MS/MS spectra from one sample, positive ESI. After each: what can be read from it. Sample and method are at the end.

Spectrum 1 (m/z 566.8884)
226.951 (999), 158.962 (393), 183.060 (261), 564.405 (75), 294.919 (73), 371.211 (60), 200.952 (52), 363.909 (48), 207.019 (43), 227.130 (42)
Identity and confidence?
Reads as salt cluster ion (C8O8F12Na5+). A better scan would help confirm this. Estimated probability 0.69. Elutes at 8.9 min.

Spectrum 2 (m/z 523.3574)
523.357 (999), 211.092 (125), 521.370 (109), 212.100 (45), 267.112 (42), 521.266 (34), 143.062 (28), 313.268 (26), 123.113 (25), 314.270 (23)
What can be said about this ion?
Ion formula C28H52NaO7+; adduct and structure open. A better scan would help confirm this. Elutes at 8.1 min.

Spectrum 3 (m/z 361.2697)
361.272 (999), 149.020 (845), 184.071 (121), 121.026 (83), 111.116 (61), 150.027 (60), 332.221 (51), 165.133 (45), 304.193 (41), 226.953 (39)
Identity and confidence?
Tentative composition C23H37O3+. A better scan would help confirm this. Elutes at 7.7 min.

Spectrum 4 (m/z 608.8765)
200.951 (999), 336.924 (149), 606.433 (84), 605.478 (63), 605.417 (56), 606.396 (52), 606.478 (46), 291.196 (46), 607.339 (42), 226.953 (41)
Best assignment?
Likely inorganic or metal-containing ion. Estimated probability 0.80. Elutes at 8.6 min.

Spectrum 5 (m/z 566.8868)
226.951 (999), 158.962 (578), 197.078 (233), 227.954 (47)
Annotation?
Likely inorganic or metal-containing ion. Estimated probability 0.80. Elutes at 10.3 min.

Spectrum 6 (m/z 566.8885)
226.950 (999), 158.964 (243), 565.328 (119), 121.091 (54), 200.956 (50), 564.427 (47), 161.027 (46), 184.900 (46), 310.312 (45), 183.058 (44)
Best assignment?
Reads as salt cluster ion (C8O8F12Na5+). A better scan would help confirm this. Estimated probability 0.69. Elutes at 8.8 min.

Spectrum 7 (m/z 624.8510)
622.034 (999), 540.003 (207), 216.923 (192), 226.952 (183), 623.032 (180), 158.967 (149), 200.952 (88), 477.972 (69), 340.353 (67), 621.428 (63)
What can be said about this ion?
Likely inorganic or metal-containing ion. A better scan would help confirm this. Estimated probability 0.75. Elutes at 9.5 min.

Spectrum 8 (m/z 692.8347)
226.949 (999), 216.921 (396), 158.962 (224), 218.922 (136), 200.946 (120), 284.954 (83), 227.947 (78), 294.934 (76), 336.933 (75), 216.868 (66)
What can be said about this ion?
Likely inorganic or metal-containing ion. Estimated probability 0.80. Elutes at 10.3 min.

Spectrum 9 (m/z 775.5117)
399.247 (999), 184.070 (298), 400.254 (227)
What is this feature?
Tentative composition C46H72NaO8+. Class: Benzene and substituted derivatives. Estimated probability 0.74. Elutes at 8.0 min.
Peak formulas, by exact mass: 399.247 C23H36NaO4+

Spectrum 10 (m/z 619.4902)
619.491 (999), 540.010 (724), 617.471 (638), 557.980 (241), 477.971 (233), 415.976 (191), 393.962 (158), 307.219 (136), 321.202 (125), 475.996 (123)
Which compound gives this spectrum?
Tentative composition C38H67O6+. A better scan would help confirm this. Some main peaks are unassigned, so the spectrum may be mixed. Elutes at 9.2 min.

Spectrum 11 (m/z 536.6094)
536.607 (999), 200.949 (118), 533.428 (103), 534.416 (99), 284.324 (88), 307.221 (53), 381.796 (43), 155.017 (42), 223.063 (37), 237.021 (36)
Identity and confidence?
Tentative composition C37H78N+. A better scan would help confirm this. Elutes at 9.0 min.

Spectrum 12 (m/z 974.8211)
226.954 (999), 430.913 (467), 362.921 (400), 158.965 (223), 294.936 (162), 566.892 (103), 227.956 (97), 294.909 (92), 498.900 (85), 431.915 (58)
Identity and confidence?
Tentative composition C63H108NO6+. A better scan would help confirm this. Some main peaks are unassigned, so the spectrum may be mixed. Elutes at 10.1 min.

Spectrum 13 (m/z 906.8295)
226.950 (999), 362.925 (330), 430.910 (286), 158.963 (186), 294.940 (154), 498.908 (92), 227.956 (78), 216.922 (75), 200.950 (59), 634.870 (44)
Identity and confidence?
Reads as salt cluster ion (C13H13O26Na14+). Estimated probability 0.90. Elutes at 9.9 min.

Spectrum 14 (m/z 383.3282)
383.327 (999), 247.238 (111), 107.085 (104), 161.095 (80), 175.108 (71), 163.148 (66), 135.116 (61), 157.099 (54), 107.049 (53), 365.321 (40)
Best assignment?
[M+H]+ of C27H42O; best candidate, uncertain: CC(C)CCCC(C)C1CCC2C3=CC=C4CC(=O)CCC4(C)C3CCC21C. Estimated probability 0.63. Elutes at 9.0 min.
Ranked candidates for C27H42O [M+H]+: CC(C)CCCC(C)C1CCC2C3=CC=C4CC(=O)CCC4(C)C3CCC21C: 0.63 | 3,5-cholestadien-7-one, CC(C)CCCC(C)C1CCC2C3C(=O)C=C4C=CCCC4(C)C3CCC12C: 0.10 | something else: 0.27
Peak formulas, by exact mass: 107.049 C7H7O+ | 107.085 C8H11+ | 135.116 C10H15+ | 161.095 C11H13O+ | 163.148 C12H19+ | 365.321 C27H41+ (H2O lost) | 383.327 C27H43O+ precursor

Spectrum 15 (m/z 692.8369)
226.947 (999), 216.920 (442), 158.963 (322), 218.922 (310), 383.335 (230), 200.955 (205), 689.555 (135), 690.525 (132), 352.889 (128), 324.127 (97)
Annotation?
Likely inorganic or metal-containing ion. Estimated probability 0.80. Elutes at 9.4 min.

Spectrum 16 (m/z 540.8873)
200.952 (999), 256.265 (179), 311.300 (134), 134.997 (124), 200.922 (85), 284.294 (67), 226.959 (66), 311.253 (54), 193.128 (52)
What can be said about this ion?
Likely inorganic or metal-containing ion. Estimated probability 0.80. Elutes at 10.3 min.

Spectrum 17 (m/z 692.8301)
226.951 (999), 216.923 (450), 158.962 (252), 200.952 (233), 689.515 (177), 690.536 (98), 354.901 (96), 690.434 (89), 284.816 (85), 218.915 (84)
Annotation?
Likely inorganic or metal-containing ion. Estimated probability 0.80. Elutes at 9.4 min.

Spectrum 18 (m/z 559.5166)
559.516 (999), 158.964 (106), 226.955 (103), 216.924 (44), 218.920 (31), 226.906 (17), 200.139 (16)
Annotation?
Likely inorganic or metal-containing ion. Estimated probability 0.80. Elutes at 9.8 min.

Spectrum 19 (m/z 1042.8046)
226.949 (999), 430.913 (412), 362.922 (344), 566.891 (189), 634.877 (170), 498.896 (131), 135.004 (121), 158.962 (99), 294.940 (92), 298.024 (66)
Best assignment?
Reads as salt cluster ion (C15H13O28F3Na15+). Estimated probability 0.95. Elutes at 10.1 min.

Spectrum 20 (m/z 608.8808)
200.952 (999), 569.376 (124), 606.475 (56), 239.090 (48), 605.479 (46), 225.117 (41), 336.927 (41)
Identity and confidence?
Likely inorganic or metal-containing ion. Estimated probability 0.80. Elutes at 9.3 min.

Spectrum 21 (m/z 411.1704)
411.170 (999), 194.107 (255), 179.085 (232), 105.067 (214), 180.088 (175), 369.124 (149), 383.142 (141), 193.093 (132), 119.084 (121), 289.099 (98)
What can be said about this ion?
Ion formula C24H28O4P+; adduct and structure open. A better scan would help confirm this. Elutes at 7.3 min.

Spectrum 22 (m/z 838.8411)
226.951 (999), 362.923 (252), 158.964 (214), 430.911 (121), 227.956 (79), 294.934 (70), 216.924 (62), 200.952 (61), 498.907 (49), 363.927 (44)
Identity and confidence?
Reads as salt cluster ion (C12H8O20F6Na11+). Estimated probability 0.89. Elutes at 9.7 min.

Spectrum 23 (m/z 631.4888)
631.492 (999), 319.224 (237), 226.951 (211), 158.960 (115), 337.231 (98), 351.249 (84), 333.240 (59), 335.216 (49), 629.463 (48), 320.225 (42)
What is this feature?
Tentative composition C37H68NaO6+. Elutes at 9.2 min.

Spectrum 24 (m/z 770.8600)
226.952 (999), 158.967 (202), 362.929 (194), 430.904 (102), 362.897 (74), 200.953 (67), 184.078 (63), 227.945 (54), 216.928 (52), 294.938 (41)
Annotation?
Reads as salt cluster ion (C11H7O18F6Na10+). Estimated probability 0.90. Elutes at 9.6 min.

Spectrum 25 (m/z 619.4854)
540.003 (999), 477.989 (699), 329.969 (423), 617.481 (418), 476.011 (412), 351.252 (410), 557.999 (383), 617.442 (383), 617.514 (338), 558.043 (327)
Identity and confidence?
Tentative composition C38H67O6+. A better scan would help confirm this. Some main peaks are unassigned, so the spectrum may be mixed. Elutes at 9.3 min.

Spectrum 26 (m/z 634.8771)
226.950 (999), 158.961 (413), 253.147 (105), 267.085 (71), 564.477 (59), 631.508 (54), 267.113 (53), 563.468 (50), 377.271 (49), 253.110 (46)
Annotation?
Likely inorganic or metal-containing ion. A better scan would help confirm this. Estimated probability 0.78. Elutes at 9.8 min.

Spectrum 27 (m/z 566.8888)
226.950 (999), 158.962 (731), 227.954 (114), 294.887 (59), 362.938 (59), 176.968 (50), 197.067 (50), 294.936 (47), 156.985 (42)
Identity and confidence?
Likely inorganic or metal-containing ion. Estimated probability 0.80. Elutes at 9.4 min.

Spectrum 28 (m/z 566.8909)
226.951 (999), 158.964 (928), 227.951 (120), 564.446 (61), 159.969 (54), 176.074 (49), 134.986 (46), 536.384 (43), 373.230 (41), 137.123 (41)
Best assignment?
Reads as salt cluster ion (C8O8F12Na5+). Estimated probability 0.86. Elutes at 9.5 min.

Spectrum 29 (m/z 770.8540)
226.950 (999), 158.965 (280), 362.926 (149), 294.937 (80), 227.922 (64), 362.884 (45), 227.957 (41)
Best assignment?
Reads as salt cluster ion (C11H7O18F6Na10+). Estimated probability 0.90. Elutes at 10.1 min.

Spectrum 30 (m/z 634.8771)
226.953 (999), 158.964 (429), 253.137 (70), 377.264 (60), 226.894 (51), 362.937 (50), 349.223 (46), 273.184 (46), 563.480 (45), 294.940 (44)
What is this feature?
Likely inorganic or metal-containing ion. Estimated probability 0.80. Elutes at 9.7 min.

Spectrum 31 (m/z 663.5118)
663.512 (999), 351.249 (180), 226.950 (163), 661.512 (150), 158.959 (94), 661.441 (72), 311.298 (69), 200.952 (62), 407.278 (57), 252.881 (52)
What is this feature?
Tentative composition C38H72NaO7+. A better scan would help confirm this. Elutes at 9.1 min.

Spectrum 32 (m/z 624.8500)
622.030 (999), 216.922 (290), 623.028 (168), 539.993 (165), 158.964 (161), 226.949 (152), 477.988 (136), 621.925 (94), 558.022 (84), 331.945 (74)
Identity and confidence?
Likely inorganic or metal-containing ion. A better scan would help confirm this. Estimated probability 0.77. Elutes at 9.3 min.

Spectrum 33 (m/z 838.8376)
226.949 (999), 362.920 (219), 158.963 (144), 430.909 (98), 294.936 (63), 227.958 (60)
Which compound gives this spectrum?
Reads as salt cluster ion (C12H8O20F6Na11+). Estimated probability 0.89. Elutes at 9.9 min.

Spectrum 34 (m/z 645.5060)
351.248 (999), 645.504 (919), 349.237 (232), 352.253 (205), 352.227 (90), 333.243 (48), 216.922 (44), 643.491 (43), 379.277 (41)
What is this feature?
Tentative composition C38H70NaO6+. A better scan would help confirm this. Estimated probability 0.75. Elutes at 9.3 min.
Peak formulas, by exact mass: 333.243 C21H33O3+ | 351.248 C19H36NaO4+ | 645.504 C38H70NaO6+ precursor

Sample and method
Source given for the study: animalia
Acquired on: maXis
Preparation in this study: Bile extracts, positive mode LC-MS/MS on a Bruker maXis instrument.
Material: bile
Method: positive mode LC-MS/MS, maXis
Study: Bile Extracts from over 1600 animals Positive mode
Keywords: Bile Acids, Animals, Bile Salts
Repository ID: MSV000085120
